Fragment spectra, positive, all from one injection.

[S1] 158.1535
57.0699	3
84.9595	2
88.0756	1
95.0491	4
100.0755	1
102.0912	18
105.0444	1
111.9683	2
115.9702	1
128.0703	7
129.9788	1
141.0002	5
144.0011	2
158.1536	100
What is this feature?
Best ion formula, uncertain: C9H20NO+. The call may need more than this one scan. Confidence 0.84. Retention 1695 s.
Peaks:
  158.1536 = C9H20NO+ precursor
  102.0912 = C5H12NO+
  100.0755 = C5H10NO+
  88.0756 = C4H10NO+
  57.0699 = C4H9+

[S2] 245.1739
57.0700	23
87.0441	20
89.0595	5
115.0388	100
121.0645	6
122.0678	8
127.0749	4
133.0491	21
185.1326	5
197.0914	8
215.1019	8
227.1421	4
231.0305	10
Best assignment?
Ion C13H25O4+, likely [M+H]+ of C13H24O4; structure open. Class: Fatty Acyls. Confidence 0.78. Retention 1696 s.
Peaks:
  133.0491 = C5H9O4+
  127.0749 = C7H11O2+
  121.0645 = C8H9O+
  115.0388 = C5H7O3+
  89.0595 = C4H9O2+
  87.0441 = C4H7O2+
  57.0700 = C4H9+

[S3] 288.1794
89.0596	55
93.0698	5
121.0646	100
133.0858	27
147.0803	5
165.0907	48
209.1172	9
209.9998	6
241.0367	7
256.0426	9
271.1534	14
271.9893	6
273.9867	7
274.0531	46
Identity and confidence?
[M+NH4]+ of C14H22O5; a weak lead is 2-[2-[2-(2-phenoxyethoxy)ethoxy]ethoxy]ethanol, OCCOCCOCCOCCOc1ccccc1 or something close to it. Class: Phenol ethers. Confidence 0.52. Retention 1697 s.
Peaks:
  271.1534 = C14H23O5+
  209.1172 = C12H17O3+
  147.0803 = C10H11O+
  133.0858 = C6H13O3+
  121.0646 = C8H9O+
  93.0698 = C7H9+
  89.0596 = C4H9O2+
Chance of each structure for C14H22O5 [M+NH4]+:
  44% 2-[2-[2-(2-phenoxyethoxy)ethoxy]ethoxy]ethanol, OCCOCCOCCOCCOc1ccccc1
  56% none of these

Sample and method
Mass spectrometer: Q Exactive HF
Preparation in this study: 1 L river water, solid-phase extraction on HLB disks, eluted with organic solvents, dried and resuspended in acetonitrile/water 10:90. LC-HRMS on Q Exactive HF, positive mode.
Setting: river, Luxembourg monitoring
Material: river surface water
Method: LC-HRMS Q Exactive HF, positive mode
Extract: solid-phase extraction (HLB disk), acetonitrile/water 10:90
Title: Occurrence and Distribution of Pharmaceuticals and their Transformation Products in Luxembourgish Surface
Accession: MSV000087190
